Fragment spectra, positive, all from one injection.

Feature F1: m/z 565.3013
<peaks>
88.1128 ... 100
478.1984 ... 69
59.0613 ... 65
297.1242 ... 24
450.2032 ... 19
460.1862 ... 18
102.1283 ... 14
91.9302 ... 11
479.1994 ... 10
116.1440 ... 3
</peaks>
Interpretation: Low-mass fragments fit 102.1283 C6H16N+, 88.1128 C5H14N+, 59.0613 C2H7N2+. RT = 1.9 min

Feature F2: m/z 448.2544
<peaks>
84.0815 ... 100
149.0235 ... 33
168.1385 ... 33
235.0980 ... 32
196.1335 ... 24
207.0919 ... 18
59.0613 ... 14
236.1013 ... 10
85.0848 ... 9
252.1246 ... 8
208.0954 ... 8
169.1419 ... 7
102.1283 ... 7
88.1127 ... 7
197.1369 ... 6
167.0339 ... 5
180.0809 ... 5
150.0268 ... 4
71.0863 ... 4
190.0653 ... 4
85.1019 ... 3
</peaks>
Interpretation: [M+H]+ of C25H30N6O2; best candidate, uncertain: CCCCC(=O)NC1(C(=O)NCc2ccc(-c3ccccc3-c3nn[nH]n3)cc2)CCCC1. The selected precursor is its M+1 isotope peak. (p = 0.68). RT = 1.8 min

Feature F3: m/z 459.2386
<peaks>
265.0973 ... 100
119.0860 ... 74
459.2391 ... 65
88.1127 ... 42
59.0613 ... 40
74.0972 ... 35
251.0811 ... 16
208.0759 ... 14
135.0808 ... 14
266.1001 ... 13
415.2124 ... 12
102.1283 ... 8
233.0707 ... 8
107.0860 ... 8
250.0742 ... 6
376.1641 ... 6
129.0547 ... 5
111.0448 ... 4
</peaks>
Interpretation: Ranked ion formulas (unconfirmed): C27H31N4O3+ (97% of fragment height). Low-mass fragments fit 119.0860 C9H11+, 107.0860 C8H11+, 102.1283 C6H16N+, 88.1127 C5H14N+, 74.0972 C4H12N+, 59.0613 C2H7N2+. RT = 2.3 min

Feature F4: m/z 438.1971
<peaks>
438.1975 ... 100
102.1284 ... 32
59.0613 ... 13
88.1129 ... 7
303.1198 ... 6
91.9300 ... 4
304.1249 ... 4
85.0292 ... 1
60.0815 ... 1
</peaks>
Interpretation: Low-mass fragments fit 102.1284 C6H16N+, 88.1129 C5H14N+, 59.0613 C2H7N2+. RT = 2.3 min

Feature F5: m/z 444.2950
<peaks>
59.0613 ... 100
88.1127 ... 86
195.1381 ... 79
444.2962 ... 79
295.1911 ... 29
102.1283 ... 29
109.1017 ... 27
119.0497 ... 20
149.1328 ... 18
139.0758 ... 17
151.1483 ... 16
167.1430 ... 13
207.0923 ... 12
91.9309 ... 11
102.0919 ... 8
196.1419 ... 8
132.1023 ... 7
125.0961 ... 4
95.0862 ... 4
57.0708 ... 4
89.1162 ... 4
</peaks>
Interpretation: Best ion formula, uncertain: C23H42NO7+. This spectrum alone may not be enough to confirm it. (p = 0.67). RT = 1.9 min.
Fragment ions: 109.1017: C8H13+; 119.0497: C8H7O+; 125.0961: C8H13O+; 139.0758: C8H11O2+; 149.1328: C11H17+; 151.1483: C11H19+; 167.1430: C11H19O+; 195.1381: C12H19O2+; 295.1911: C17H27O4+ loss of C6H15NO3; 444.2962: C23H42NO7+ (precursor)

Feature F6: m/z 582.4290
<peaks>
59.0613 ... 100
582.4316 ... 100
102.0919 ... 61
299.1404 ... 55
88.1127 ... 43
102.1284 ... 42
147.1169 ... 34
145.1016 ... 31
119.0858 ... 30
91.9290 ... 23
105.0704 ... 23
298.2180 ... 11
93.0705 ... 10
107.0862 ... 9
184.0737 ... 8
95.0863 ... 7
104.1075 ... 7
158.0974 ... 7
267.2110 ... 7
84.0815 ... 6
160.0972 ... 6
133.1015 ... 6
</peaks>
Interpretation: Low-mass fragments fit 158.0974 C11H12N+, 107.0862 C8H11+, 105.0704 C8H9+, 104.1075 C5H14NO+, 102.1284 C6H16N+, 95.0863 C7H11+, 93.0705 C7H9+, 88.1127 C5H14N+, 84.0815 C5H10N+, 59.0613 C2H7N2+. RT = 1.9 min

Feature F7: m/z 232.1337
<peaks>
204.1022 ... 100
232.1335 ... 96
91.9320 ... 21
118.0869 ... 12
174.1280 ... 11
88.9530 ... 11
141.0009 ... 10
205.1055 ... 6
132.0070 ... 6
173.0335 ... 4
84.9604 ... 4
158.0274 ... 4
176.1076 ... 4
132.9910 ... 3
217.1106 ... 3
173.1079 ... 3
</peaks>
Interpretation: Ranked ion formulas (unconfirmed): C14H18NO2+ (44% of fragment height). The first would be C14H17NO2 as [M+H]+. Under C14H18NO2+: peaks explained: 204.1022 C12H14NO2+, 174.1280 C12H16N+, 118.0869 C5H12NO2+. Mass differences fit C2H4 to 204.1022. RT = 0.1 min

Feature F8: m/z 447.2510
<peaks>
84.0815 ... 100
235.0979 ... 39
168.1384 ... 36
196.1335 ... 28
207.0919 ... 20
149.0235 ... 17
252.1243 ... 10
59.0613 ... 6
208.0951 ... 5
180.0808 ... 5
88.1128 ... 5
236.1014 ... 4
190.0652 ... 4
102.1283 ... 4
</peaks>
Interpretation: [M+H]+ of C25H30N6O2, probably CCCCC(=O)NC1(C(=O)NCc2ccc(-c3ccccc3-c3nn[nH]n3)cc2)CCCC1. Class: Benzene and substituted derivatives. (p = 0.74). RT = 1.8 min.
Fragment ions: 59.0613: C2H7N2+; 84.0815: C5H10N+; 88.1128: C5H14N+; 168.1384: C10H18NO+ from *C1(NC(=O)CCCC)CCCC1; 180.0808: C13H10N+; 190.0652: C14H8N+; 196.1335: C11H18NO2+ from *C(=O)C1(NC(=O)CCCC)CCCC1; 207.0919: C14H11N2+; 235.0979: C14H11N4+ from *Cc1ccc(-c2ccccc2-c2nn[nH]n2)cc1; 252.1243: C14H14N5+ from *NCc1ccc(-c2ccccc2-c2nn[nH]n2)cc1
Possible structures for C25H30N6O2 [M+H]+ (probability): CCCCC(=O)NC1(C(=O)NCc2ccc(-c3ccccc3-c3nn[nH]n3)cc2)CCCC1 (0.74); none of these (0.26)

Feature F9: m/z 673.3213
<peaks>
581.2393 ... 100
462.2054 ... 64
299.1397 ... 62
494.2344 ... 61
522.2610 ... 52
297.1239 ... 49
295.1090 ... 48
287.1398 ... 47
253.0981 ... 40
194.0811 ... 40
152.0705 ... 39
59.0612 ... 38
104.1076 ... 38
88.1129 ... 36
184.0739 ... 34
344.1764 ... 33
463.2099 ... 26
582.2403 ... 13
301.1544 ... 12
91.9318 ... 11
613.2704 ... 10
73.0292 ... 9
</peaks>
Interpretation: Ranked ion formulas (unconfirmed): C27H45N8O12+ (97% of fragment height). Low-mass fragments fit 104.1076 C5H14NO+, 88.1129 C5H14N+, 73.0292 C3H5O2+, 59.0612 C2H7N2+. Commonly read as 104.1076 (choline), though other structures fit. RT = 2.2 min

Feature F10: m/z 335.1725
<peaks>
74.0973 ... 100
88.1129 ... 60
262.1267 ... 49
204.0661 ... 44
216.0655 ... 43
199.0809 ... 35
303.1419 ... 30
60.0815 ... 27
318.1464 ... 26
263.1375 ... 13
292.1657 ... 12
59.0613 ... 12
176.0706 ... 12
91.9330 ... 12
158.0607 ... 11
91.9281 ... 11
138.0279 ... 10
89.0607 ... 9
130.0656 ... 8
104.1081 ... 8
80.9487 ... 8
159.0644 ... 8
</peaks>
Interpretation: Mass differences fit NH3 to 318.1464. Low-mass fragments fit 130.0656 C9H8N+, 104.1081 C5H14NO+, 89.0607 C4H9O2+, 88.1129 C5H14N+, 74.0973 C4H12N+, 60.0815 C3H10N+, 59.0613 C2H7N2+. RT = 1.6 min

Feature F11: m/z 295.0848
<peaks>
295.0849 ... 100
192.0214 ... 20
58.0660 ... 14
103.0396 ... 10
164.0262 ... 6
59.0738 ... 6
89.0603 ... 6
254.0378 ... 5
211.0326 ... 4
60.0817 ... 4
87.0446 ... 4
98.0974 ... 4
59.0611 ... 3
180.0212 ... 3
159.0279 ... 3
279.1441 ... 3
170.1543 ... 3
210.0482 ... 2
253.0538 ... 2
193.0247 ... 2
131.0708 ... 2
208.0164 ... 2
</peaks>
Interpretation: Low-mass fragments fit 103.0396 C4H7O3+, 98.0974 C6H12N+, 89.0603 C4H9O2+, 87.0446 C4H7O2+, 60.0817 C3H10N+, 59.0611 C2H7N2+, 58.0660 C3H8N+. Commonly read as 89.0603 (polyethylene glycol unit), though other structures fit. RT = 1.7 min

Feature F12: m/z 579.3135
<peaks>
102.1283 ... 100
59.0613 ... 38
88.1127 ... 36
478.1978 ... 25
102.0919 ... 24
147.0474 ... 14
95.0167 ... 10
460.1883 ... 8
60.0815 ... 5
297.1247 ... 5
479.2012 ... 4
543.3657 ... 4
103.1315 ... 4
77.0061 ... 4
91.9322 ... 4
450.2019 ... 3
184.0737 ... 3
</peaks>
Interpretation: Low-mass fragments fit 102.1283 C6H16N+, 88.1127 C5H14N+, 59.0613 C2H7N2+. RT = 1.9 min

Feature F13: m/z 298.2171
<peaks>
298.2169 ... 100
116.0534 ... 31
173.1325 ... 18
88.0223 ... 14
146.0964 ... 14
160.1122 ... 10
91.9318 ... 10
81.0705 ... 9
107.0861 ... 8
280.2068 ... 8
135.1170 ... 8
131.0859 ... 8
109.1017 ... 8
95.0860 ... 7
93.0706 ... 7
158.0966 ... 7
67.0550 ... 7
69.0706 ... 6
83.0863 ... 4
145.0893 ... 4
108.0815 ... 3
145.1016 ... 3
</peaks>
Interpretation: Ion formula C20H28NO+; adduct and structure open. A better scan would help confirm this. (p = 0.96). RT = 2.4 min.
Fragment ions: 67.0550: C5H7+; 69.0706: C5H9+; 81.0705: C6H9+; 83.0863: C6H11+; 93.0706: C7H9+; 95.0860: C7H11+; 107.0861: C8H11+ loss of C12H17NO; 108.0815: C7H10N+ loss of C13H18O; 109.1017: C8H13+ loss of C12H15NO; 131.0859: C10H11+ loss of C10H17NO; 135.1170: C10H15+ loss of C10H13NO; 145.1016: C11H13+ loss of C9H15NO; 146.0964: C10H12N+ loss of C10H16O; 158.0966: C11H12N+ loss of C9H16O; 160.1122: C11H14N+ loss of C9H14O; 173.1325: C13H17+ loss of C7H11NO; 280.2068: C20H26N+ loss of H2O; 298.2169: C20H28NO+ (precursor)

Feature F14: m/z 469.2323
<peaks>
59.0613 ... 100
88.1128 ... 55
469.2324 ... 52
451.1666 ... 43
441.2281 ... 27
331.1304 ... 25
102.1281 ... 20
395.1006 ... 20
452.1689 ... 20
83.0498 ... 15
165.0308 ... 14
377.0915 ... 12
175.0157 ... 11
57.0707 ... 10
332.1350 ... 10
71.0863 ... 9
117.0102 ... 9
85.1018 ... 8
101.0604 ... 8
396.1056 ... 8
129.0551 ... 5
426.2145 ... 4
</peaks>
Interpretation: [M+Na]+ of C25H30N6O2; best candidate, uncertain: CCCCC(=O)NC1(C(=O)NCc2ccc(-c3ccccc3-c3nn[nH]n3)cc2)CCCC1. (p = 0.68). RT = 1.9 min.
Fragment ions: 57.0707: C4H9+; 59.0613: C2H7N2+; 71.0863: C5H11+; 83.0498: C5H7O+; 85.1018: C6H13+; 88.1128: C5H14N+; 101.0604: C5H9O2+; 102.1281: C6H16N+; 469.2324: C25H30N6NaO2+ (precursor)
Possible structures for C25H30N6O2 [M+Na]+ (probability): CCCCC(=O)NC1(C(=O)NCc2ccc(-c3ccccc3-c3nn[nH]n3)cc2)CCCC1 (0.68); none of these (0.32)

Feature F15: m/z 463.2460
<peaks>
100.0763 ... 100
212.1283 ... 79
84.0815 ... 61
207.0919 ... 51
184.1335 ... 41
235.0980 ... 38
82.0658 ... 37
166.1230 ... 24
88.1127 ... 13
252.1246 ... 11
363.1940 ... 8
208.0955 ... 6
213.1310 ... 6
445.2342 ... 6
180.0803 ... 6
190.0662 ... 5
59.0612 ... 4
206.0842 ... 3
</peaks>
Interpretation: Likely formula C25H30N6O3 ([M+H]+, ion C25H31N6O3+). A better scan would help confirm this. (p = 0.74). RT = 1.7 min.
Fragment ions: 59.0612: C2H7N2+; 82.0658: C5H8N+; 84.0815: C5H10N+; 88.1127: C5H14N+; 100.0763: C5H10NO+; 166.1230: C10H16NO+; 180.0803: C13H10N+; 184.1335: C10H18NO2+; 190.0662: C14H8N+; 207.0919: C14H11N2+; 212.1283: C11H18NO3+; 235.0980: C14H11N4+; 252.1246: C14H14N5+; 363.1940: C20H23N6O+ loss of C5H8O2; 445.2342: C25H29N6O2+ loss of H2O

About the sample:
Sample origin: Homo sapiens
Acquired on: Q-Exactive
Preparation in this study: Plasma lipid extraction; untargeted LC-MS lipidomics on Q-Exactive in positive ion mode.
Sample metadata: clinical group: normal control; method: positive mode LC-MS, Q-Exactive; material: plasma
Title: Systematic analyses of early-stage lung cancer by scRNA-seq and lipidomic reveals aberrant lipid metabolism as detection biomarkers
